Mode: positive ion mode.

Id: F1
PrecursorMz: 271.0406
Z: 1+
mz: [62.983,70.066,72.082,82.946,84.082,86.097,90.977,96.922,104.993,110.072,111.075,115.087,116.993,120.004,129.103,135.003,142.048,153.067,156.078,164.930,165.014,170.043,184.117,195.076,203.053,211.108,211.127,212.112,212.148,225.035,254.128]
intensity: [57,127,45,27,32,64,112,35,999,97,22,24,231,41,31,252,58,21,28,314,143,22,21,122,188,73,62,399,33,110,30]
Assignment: Precursor loses CH2O2 to 225.035, C6H12O6 to 90.977. By mass alone: 70.066 C4H8N+. RT 0.6 min.

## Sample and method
Instrument: Q Exactive
Run type: medium control
Extract: methanol-water 1:1
Treatment: chemical mixture added
Time: 18 h
Method: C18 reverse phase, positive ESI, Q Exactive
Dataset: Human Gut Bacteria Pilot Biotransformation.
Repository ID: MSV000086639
